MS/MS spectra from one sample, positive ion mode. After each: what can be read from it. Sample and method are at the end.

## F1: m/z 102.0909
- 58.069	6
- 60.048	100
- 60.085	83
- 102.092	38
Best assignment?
Best ion formula, uncertain: C5H12NO+. Observed at 275 s.

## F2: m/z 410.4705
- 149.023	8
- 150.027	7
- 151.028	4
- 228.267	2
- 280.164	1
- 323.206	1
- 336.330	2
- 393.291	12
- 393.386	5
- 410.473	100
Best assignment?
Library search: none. Formula: undetermined. Observed at 279 s.

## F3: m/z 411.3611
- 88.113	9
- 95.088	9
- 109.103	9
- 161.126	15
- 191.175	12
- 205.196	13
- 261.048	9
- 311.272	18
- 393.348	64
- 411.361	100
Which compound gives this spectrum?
The ion is C29H47O+. Observed at 281 s.

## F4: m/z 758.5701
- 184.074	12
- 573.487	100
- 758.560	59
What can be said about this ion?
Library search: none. Formula candidates: C42H81NO8P+, score 0.42. Observed at 282 s.

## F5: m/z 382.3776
- 88.112	7 <C5H14N+>
- 102.126	3
- 217.928	3
- 294.280	5 <C19H36NO+ (loss of C4H12N2)>
- 308.293	15 <C20H38NO+ (loss of C3H10N2)>
- 324.216	3
- 325.322	11 <C20H41N2O+ (loss of C3H7N)>
- 340.183	3
- 365.355	16 <C23H45N2O+ (loss of NH3)>
- 382.377	100 <C23H48N3O+ (precursor)>
Annotation?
A weak lead: FA 16:1 amide of spermidine, C23H47N3O, [M+H]+. Confidence 0.52. Observed at 286 s.

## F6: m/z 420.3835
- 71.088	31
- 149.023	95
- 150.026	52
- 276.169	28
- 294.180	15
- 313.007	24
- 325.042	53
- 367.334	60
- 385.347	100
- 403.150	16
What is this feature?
Best ion formula, uncertain: C27H50NO2+. Observed at 289 s.

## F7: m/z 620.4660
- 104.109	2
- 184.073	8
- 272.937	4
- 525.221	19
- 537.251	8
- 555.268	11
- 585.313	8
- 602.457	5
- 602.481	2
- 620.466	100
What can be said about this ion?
Best ion formula, uncertain: C33H67NO7P+. Observed at 290 s.

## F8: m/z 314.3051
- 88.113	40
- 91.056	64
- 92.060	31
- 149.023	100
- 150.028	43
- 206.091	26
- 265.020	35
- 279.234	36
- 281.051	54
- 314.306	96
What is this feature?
Best ion formula, uncertain: C19H40NO2+. This scan alone may not settle the call. Observed at 291 s.

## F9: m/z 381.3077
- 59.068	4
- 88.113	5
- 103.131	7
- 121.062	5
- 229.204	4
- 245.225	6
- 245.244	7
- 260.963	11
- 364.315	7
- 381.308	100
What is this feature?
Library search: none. Formula: undetermined. By mass alone: 88.113 C5H14N+. Observed at 293 s.

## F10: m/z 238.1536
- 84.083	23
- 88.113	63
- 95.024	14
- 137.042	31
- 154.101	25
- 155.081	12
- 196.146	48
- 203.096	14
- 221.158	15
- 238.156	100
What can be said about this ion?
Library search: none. Formula: undetermined. By mass alone: 95.024 C4H3N2O+, 88.113 C5H14N+. Observed at 296 s.

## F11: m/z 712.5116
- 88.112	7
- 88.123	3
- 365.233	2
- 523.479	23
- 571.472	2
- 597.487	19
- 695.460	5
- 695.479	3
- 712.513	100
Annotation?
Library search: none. Formula candidates: C43H70NO7+, score 0.16. By mass alone: 88.112 C5H14N+. Observed at 298 s.

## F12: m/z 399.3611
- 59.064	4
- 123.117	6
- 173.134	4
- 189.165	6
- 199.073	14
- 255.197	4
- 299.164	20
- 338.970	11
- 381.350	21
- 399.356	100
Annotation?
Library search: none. Formula: undetermined. By mass alone: 123.117 C9H15+. Observed at 299 s.

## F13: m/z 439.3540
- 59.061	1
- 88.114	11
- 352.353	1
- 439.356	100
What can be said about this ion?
The ion is C28H48NaO2+. This ion alone may not settle the call. Observed at 299 s.

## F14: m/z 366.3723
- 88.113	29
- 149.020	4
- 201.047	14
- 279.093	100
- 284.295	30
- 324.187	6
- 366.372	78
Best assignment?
The ion is C24H48NO+. Observed at 301 s.

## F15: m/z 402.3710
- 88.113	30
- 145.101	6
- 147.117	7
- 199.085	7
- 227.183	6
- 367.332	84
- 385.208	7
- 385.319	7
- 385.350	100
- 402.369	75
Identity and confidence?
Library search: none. Formula: undetermined. By mass alone: 147.117 C11H15+, 88.113 C5H14N+. Observed at 301 s.

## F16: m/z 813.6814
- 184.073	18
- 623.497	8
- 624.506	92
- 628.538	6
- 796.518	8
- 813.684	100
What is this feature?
The ion is C47H94N2O6P+. Observed at 310 s.

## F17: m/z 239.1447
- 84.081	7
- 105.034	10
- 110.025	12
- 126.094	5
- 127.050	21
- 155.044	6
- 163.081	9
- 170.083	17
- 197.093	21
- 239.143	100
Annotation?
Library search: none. Formula: undetermined. Observed at 314 s.

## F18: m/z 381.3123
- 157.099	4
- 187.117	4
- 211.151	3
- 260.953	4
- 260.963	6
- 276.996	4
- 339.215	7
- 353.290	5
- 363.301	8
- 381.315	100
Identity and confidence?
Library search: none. Formula: undetermined. Losses from the precursor: H2O to 363.301. Observed at 314 s.

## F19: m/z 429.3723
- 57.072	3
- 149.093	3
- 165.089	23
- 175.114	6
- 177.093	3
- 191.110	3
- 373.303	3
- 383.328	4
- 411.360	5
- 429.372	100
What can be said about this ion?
The ion is C29H49O2+. This scan alone may not settle the call. Observed at 322 s.

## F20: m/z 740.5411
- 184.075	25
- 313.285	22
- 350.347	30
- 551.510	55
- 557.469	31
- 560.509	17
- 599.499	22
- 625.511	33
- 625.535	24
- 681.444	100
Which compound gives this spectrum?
Best ion formula, uncertain: C38H79NO10P+. Observed at 325 s.

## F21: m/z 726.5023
- 146.982	2 <C2H5NaO4P+>
- 521.458	4 <C33H61O4+>
- 543.437	12 <C33H60NaO4+ (loss of C5H14NO4P)>
- 667.425	17
- 726.504	100 <C38H74NNaO8P+ (precursor)>
What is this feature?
The ion is C38H74NNaO8P+. Likely class: Glycerophospholipids. Confidence 0.98. Observed at 333 s.

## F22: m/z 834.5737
- 262.254	5 <C18H32N+>
- 556.547	5
- 574.554	8 <C38H72NO2+>
- 649.519	100
- 736.607	37
- 754.622	10 <C44H84NO8+ (loss of SO3)>
Which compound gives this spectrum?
Best ion formula, uncertain: C44H84NO11S+. Confidence 0.75. Observed at 334 s.

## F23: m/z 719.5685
- 184.073	37 <C5H15NO4P+>
- 282.279	4 <C18H36NO+>
- 308.294	2 <C20H38NO+>
- 576.506	12
- 701.561	2 <C39H78N2O6P+ (loss of H2O)>
- 702.537	4
- 719.568	100 <C39H80N2O7P+ (precursor)>
What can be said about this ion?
Best ion formula, uncertain: C39H80N2O7P+. Confidence 0.65. Observed at 338 s.

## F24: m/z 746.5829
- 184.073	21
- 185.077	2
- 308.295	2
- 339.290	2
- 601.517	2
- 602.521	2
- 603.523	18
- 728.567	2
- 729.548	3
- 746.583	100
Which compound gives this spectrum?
A weak lead: SM 36:2;O3, C41H81N2O7P, [M+H]+. The selected precursor is its M+1 isotope peak. Confidence 0.56. Observed at 348 s.

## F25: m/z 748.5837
- 184.073	20 <C5H15NO4P+>
- 339.289	5 <C21H39O3+>
- 340.294	7
- 341.296	5
- 563.538	100 <C37H71O3+ (loss of C4H12NO5P)>
- 607.501	16
What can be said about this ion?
Best ion formula, uncertain: C41H83NO8P+. Confidence 0.88. Observed at 358 s.

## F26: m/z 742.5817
- 184.074	4
- 262.253	18 <C18H32N+>
- 532.506	4 <C35H66NO2+>
- 544.508	27 <C36H66NO2+ (loss of C6H14O7)>
- 562.518	30 <C36H68NO3+ (loss of C6H12O6)>
- 599.501	9 <C39H67O4+ (loss of C3H13NO5)>
- 600.507	13
- 601.509	100
- 627.532	4 <C41H71O4+ (loss of CH9NO5)>
- 724.570	80 <C42H78NO8+ (loss of H2O)>
Identity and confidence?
The ion is C42H80NO9+. Confidence 0.99. Observed at 363 s.

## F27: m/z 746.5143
- 184.074	57 <C5H15NO4P+>
- 185.077	12
- 339.292	28 <C21H39O3+>
- 362.245	42 <C18H37NO4P+>
- 385.273	100
- 508.279	8
- 549.477	14
- 567.493	7
- 603.537	11 <C39H71O4+ (loss of C4H2NO3P)>
- 605.491	38
Identity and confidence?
Best ion formula, uncertain: C43H73NO7P+. This scan alone may not settle the call. Confidence 0.72. Observed at 364 s.

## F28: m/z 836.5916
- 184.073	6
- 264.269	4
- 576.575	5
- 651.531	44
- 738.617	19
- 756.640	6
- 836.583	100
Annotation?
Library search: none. Formula: undetermined. Losses from the precursor: SO3 to 756.640, H3PO4 to 738.617. Observed at 364 s.

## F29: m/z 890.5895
- 613.552	28
- 705.581	100
- 873.583	11 <C48H85NNaO9P+•>
- 890.589	77 <C48H86NNaO10P+ (precursor)>
Annotation?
Best ion formula, uncertain: C48H86NNaO10P+. This ion alone may not settle the call. Confidence 0.59. Observed at 365 s.

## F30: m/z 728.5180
- 146.982	2 <C2H5NaO4P+>
- 523.471	5
- 545.454	10
- 587.502	2 <C36H68NaO4+ (loss of C2H8NO4P)>
- 669.445	16 <C35H67NaO8P+ (loss of C3H9N)>
- 710.580	1
- 728.519	100 <C38H76NNaO8P+ (precursor)>
Identity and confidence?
C38H76NNaO8P+; most likely C38H76NO8P as [M+Na]+. No structure assigned. Likely class: Glycerophospholipids. Confidence 0.75. Observed at 366 s.

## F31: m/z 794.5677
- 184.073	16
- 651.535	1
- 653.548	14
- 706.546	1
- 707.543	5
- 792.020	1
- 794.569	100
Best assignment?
The ion is C45H81NO8P+. Observed at 367 s.

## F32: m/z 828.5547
- 184.074	1
- 459.215	1
- 623.504	1
- 643.563	2
- 645.487	16
- 648.626	2
- 741.479	3
- 769.474	19 <C43H71NaO8P+ (loss of C3H9N)>
- 810.678	5
- 828.550	100 <C46H80NNaO8P+ (precursor)>
What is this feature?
C46H80NNaO8P+; most likely C46H80NO8P as [M+Na]+. No structure assigned. Likely class: Glycerophospholipids. Confidence 0.89. Observed at 372 s.

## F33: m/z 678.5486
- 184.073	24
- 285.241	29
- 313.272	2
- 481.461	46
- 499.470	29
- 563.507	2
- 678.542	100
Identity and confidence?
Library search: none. Formula candidates: C37H76NO9+, score 0.32. Observed at 373 s.

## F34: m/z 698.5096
- 309.243	3 <C19H33O3+>
- 311.259	62 <C19H35O3+>
- 388.262	36 <C20H39NO4P+>
- 434.266	4 <C21H41NO6P+>
- 557.493	25 <C37H65O3+ (loss of C2H8NO4P)>
- 698.512	100 <C39H73NO7P+ (precursor)>
Which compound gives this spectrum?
A weak lead: PE O-34:4, C39H72NO7P, [M+H]+. Confidence 0.51. Observed at 373 s.

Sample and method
Organism: Mus musculus
Run details: health: diabetic; genotype: db/db; enos background: +/+; material: sciatic nerve
Dataset: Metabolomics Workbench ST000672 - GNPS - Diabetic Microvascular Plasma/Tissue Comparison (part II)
